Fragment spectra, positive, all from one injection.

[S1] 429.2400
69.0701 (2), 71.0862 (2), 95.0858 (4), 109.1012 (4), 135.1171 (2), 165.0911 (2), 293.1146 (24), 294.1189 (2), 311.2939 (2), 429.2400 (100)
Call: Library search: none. No confident formula. Low-mass fragments fit 135.1171 C10H15+, 109.1012 C8H13+, 95.0858 C7H11+, 71.0862 C5H11+, 69.0701 C5H9+. tR 444 s.

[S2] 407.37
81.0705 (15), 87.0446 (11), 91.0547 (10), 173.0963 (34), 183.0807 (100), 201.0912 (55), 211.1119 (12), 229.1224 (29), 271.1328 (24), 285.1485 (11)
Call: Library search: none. No confident formula. Low-mass fragments fit 91.0547 C7H7+, 87.0446 C4H7O2+, 81.0705 C6H9+. tR 446 s.

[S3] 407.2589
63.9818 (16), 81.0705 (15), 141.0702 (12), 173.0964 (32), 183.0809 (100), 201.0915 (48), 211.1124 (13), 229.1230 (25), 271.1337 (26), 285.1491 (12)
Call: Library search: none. No confident formula. Low-mass fragments fit 141.0702 C11H9+, 81.0705 C6H9+. tR 446 s.

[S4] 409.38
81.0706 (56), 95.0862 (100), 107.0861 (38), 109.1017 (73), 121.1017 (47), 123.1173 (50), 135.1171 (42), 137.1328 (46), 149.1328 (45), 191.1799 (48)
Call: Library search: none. No confident formula. Low-mass fragments fit 149.1328 C11H17+, 137.1328 C10H17+, 135.1171 C10H15+, 123.1173 C9H15+, 109.1017 C8H13+, 107.0861 C8H11+, 95.0862 C7H11+, 81.0706 C6H9+. tR 447 s.

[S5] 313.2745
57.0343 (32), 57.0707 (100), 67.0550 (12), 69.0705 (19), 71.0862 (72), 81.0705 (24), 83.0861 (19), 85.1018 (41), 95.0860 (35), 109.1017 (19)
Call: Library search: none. No confident formula. Low-mass fragments fit 109.1017 C8H13+, 95.0860 C7H11+, 85.1018 C6H13+, 83.0861 C6H11+, 81.0705 C6H9+, 71.0862 C5H11+, 69.0705 C5H9+. tR 447 s.

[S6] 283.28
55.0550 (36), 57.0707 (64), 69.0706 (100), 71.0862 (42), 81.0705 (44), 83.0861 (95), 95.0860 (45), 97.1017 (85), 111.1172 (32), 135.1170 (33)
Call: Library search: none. No confident formula. Low-mass fragments fit 83.0861 C6H11+, 81.0705 C6H9+, 71.0862 C5H11+, 69.0706 C5H9+. tR 447 s.

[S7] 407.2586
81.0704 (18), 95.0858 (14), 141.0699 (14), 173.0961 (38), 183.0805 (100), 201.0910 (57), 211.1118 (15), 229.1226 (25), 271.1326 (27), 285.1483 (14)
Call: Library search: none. No confident formula. Low-mass fragments fit 141.0699 C11H9+, 95.0858 C7H11+, 81.0704 C6H9+. tR 450 s.

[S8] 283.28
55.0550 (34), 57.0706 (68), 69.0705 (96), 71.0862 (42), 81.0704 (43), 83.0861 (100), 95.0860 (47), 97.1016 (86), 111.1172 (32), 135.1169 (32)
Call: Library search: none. No confident formula. Low-mass fragments fit 83.0861 C6H11+, 81.0704 C6H9+, 71.0862 C5H11+, 69.0705 C5H9+. tR 453 s.

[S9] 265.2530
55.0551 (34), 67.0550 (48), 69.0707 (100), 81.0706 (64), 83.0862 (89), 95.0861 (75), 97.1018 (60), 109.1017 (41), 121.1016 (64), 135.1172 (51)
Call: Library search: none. No confident formula. Low-mass fragments fit 135.1172 C10H15+, 109.1017 C8H13+, 97.1018 C7H13+, 95.0861 C7H11+, 83.0862 C6H11+, 81.0706 C6H9+. tR 453 s.

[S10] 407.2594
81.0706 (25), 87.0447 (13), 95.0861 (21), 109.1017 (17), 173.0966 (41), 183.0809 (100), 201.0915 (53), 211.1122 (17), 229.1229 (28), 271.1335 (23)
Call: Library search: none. No confident formula. Low-mass fragments fit 109.1017 C8H13+, 95.0861 C7H11+, 87.0447 C4H7O2+, 81.0706 C6H9+. tR 453 s.

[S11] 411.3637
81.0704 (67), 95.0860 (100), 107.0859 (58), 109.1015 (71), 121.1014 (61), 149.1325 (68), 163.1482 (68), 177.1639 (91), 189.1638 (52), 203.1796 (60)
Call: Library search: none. No confident formula. Low-mass fragments fit 163.1482 C12H19+, 149.1325 C11H17+, 109.1015 C8H13+, 107.0859 C8H11+, 95.0860 C7H11+, 81.0704 C6H9+. tR 454 s.

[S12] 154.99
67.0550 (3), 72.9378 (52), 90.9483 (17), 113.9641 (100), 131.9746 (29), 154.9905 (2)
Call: Likely inorganic or metal-containing ion. tR 455 s.

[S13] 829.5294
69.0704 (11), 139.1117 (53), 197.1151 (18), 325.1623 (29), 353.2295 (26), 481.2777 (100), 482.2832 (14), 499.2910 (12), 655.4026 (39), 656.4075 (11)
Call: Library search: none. No confident formula. Low-mass fragments fit 139.1117 C9H15O+, 69.0704 C5H9+. tR 456 s.

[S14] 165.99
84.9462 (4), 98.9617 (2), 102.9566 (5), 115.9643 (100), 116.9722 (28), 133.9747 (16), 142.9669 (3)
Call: Likely inorganic or metal-containing ion. tR 457 s.

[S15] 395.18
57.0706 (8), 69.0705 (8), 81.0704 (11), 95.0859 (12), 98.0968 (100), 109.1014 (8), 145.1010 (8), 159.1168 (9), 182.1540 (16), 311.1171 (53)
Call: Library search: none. No confident formula. Low-mass fragments fit 159.1168 C12H15+, 145.1010 C11H13+, 109.1014 C8H13+, 98.0968 C6H12N+, 95.0859 C7H11+, 81.0704 C6H9+, 69.0705 C5H9+, 57.0706 C4H9+. tR 457 s.

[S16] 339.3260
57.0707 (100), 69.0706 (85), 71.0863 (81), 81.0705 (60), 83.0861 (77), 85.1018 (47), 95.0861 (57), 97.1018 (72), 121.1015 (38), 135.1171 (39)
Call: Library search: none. No confident formula. Low-mass fragments fit 135.1171 C10H15+, 97.1018 C7H13+, 95.0861 C7H11+, 85.1018 C6H13+, 83.0861 C6H11+, 81.0705 C6H9+, 71.0863 C5H11+. tR 458 s.

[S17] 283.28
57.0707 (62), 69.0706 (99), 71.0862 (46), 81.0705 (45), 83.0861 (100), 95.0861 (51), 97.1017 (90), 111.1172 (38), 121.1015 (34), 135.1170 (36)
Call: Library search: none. No confident formula. Low-mass fragments fit 83.0861 C6H11+, 81.0705 C6H9+, 71.0862 C5H11+, 69.0706 C5H9+. tR 461 s.

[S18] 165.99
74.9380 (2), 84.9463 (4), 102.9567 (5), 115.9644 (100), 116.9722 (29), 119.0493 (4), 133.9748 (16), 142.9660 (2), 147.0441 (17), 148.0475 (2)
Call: Likely inorganic or metal-containing ion. tR 461 s.

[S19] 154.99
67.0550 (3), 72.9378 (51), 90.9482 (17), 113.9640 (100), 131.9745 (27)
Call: Likely inorganic or metal-containing ion. tR 462 s.

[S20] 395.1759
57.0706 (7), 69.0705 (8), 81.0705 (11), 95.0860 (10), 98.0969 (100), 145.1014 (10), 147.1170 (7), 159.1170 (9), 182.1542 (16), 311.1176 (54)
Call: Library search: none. No confident formula. Low-mass fragments fit 159.1170 C12H15+, 147.1170 C11H15+, 145.1014 C11H13+, 98.0969 C6H12N+, 95.0860 C7H11+, 81.0705 C6H9+, 69.0705 C5H9+. tR 462 s.

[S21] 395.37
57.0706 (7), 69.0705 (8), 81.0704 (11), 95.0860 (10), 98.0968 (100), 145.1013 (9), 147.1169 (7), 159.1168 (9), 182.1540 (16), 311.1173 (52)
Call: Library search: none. No confident formula. Low-mass fragments fit 159.1168 C12H15+, 147.1169 C11H15+, 145.1013 C11H13+, 98.0968 C6H12N+, 95.0860 C7H11+, 81.0704 C6H9+, 69.0705 C5H9+, 57.0706 C4H9+. tR 463 s.

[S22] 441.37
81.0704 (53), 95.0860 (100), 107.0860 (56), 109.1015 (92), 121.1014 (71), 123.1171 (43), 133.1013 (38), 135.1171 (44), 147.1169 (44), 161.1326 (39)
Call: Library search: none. No confident formula. Low-mass fragments fit 161.1326 C12H17+, 147.1169 C11H15+, 135.1171 C10H15+, 133.1013 C10H13+, 123.1171 C9H15+, 109.1015 C8H13+, 107.0860 C8H11+, 95.0860 C7H11+, 81.0704 C6H9+. tR 463 s.

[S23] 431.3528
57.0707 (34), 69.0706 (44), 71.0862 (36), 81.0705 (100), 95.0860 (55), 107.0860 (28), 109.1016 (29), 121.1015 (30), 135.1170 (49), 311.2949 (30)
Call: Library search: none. No confident formula. Low-mass fragments fit 135.1170 C10H15+, 109.1016 C8H13+, 107.0860 C8H11+, 95.0860 C7H11+, 81.0705 C6H9+, 71.0862 C5H11+, 69.0706 C5H9+. tR 464 s.

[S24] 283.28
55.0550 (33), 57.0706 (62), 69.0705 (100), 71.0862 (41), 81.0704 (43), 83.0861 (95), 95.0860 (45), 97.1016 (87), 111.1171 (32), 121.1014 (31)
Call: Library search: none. No confident formula. Low-mass fragments fit 83.0861 C6H11+, 81.0704 C6H9+, 71.0862 C5H11+, 69.0705 C5H9+. tR 464 s.

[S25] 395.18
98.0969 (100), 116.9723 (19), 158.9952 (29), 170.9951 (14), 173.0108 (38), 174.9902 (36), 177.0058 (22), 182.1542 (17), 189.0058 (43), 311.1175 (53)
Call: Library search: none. No confident formula. Low-mass fragments fit 98.0969 C6H12N+. tR 465 s.

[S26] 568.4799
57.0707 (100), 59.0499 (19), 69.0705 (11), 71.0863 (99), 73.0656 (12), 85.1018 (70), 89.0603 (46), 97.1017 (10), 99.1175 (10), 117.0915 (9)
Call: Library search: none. No confident formula. Low-mass fragments fit 117.0915 C6H13O2+, 99.1175 C7H15+, 97.1017 C7H13+, 89.0603 C4H9O2+, 85.1018 C6H13+, 69.0705 C5H9+. Commonly read as 89.0603 (polyethylene glycol unit), though other structures fit. tR 467 s.

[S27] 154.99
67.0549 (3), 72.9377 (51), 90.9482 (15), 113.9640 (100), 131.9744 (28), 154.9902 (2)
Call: Likely inorganic or metal-containing ion. tR 468 s.

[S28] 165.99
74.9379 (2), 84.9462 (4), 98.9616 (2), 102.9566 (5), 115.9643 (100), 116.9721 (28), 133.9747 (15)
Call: Likely inorganic or metal-containing ion. tR 468 s.

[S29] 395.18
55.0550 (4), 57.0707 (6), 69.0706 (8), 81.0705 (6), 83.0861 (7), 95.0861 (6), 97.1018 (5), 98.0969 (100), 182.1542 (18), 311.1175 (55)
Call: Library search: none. No confident formula. Low-mass fragments fit 98.0969 C6H12N+, 97.1018 C7H13+, 95.0861 C7H11+, 83.0861 C6H11+, 81.0705 C6H9+, 69.0706 C5H9+. tR 469 s.

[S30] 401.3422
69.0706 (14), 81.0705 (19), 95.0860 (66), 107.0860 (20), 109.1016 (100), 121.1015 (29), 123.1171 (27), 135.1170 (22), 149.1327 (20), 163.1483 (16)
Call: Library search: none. No confident formula. Low-mass fragments fit 163.1483 C12H19+, 149.1327 C11H17+, 135.1170 C10H15+, 123.1171 C9H15+, 109.1016 C8H13+, 107.0860 C8H11+, 95.0860 C7H11+, 81.0705 C6H9+, 69.0706 C5H9+. tR 469 s.

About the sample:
Organism or sample type: Euphorbiaceae
MS platform: Q-Exactive Plus
Preparation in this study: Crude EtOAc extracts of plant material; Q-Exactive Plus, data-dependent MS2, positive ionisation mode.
Method: Q-Exactive Plus, ddMS2, positive mode
Extract: ethyl acetate
Material: plant crude extract
Setting: New Caledonia
Dataset: New Caledonian Euphorbiaceae part1
